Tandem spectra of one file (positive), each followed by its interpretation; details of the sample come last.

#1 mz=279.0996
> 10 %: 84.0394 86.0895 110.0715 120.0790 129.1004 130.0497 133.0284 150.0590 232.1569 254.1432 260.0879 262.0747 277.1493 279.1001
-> Ion formula C10H19N2O5S+; adduct and structure open. This scan alone may not settle the call. RT 60 s.

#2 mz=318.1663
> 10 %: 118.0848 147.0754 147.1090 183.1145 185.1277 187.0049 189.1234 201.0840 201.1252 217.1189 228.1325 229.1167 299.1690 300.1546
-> Mass differences fit H2O to 300.1546, C5H7NO3 to 189.1234. Best ion formula, uncertain: C13H24N3O6+. This scan alone may not settle the call. RT 53 s.

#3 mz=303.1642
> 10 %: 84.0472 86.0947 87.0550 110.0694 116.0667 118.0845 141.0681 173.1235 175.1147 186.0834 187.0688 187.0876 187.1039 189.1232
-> By mass alone: 87.0550 C3H7N2O+. RT 49 s.

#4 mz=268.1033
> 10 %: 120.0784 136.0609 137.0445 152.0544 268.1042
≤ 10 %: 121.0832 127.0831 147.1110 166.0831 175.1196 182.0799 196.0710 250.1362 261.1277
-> Mass differences fit C5H8O4 to 136.0609. Ion formula C10H14N5O4+; adduct and structure open. This scan alone may not settle the call. RT 61 s.
Ranked candidates for C10H13N5O4 [M+H]+: 2'-Deoxyguanosine, N=c1nc(O)c2ncn(C3CC(O)C(CO)O3)c2[nH]1, p=0.09; Nc1nc(=O)c2ncn(C3OC(CO)CC3O)c2[nH]1, p=0.07; Oxetanocin G, N=c1nc(O)c2ncn(C3OC(CO)C3CO)c2[nH]1, p=0.07; other, p=0.77

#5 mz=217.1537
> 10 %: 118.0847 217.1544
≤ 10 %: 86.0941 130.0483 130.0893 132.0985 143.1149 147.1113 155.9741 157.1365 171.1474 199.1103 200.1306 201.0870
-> Mass differences fit CH2O2 to 171.1474. Best ion formula, uncertain: C10H21N2O3+. This scan alone may not settle the call. RT 49 s.

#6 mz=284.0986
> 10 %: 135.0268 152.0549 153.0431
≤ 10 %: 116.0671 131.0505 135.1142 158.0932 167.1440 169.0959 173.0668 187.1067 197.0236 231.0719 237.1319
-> Main product ions: 169.0959 C8H13N2O2+, 152.0549 C4H10NO5+. Likely formula C10H13N5O5 ([M+H]+, ion C10H14N5O5+). RT 64 s.

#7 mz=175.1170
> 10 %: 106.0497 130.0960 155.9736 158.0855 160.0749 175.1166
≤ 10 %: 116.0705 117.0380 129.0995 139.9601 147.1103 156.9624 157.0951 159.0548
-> Mass differences fit CH3NO to 130.0960. By mass alone: 116.0705 C5H10NO2+. RT 47 s.

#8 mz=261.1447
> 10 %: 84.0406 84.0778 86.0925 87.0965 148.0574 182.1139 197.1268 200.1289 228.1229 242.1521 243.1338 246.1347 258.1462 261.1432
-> Mass differences fit H2O to 243.1338. Ion formula C11H21N2O5+; adduct and structure open. This scan alone may not settle the call. RT 59 s.

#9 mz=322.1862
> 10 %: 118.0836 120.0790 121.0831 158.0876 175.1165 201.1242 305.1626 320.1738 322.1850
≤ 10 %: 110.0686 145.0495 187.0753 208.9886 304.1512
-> Best ion formula, uncertain: C15H24N5O3+. This scan alone may not settle the call. RT 50 s.

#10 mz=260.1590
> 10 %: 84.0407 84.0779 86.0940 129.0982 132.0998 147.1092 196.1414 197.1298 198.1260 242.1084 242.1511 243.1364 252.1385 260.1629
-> Mass differences fit CH2O2 + H2O to 196.1414. Best ion formula, uncertain: C11H22N3O4+. This scan alone may not settle the call. RT 61 s.

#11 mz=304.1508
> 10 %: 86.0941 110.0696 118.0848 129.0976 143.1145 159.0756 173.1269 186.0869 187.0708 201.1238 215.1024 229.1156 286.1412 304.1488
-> Best ion formula, uncertain: C12H22N3O6+. This scan alone may not settle the call. RT 52 s.

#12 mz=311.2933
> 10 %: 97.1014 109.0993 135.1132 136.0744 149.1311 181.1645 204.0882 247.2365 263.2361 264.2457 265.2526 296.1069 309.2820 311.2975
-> By mass alone: 97.1014 C7H13+. RT 48 s.

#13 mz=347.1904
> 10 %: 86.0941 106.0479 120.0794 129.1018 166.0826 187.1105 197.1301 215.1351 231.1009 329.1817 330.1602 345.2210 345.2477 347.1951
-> Best ion formula, uncertain: C14H27N4O6+. This scan alone may not settle the call. RT 65 s.

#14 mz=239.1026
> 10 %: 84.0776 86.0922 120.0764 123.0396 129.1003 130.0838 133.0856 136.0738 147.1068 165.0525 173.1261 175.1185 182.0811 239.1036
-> By mass alone: 133.0856 C6H13O3+. RT 54 s.

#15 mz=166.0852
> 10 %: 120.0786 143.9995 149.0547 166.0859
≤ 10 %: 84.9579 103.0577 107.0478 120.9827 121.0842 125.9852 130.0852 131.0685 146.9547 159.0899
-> Mass differences fit CH2O2 to 120.0786. Ion formula C9H12NO2+; adduct and structure open. This scan alone may not settle the call. RT 49 s.

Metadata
Organism: Mus musculus
Acquired on: maXis
Preparation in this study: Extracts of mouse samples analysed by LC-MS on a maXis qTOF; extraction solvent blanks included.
Model: MUP-uPA
Genotype: Iga knockout
Data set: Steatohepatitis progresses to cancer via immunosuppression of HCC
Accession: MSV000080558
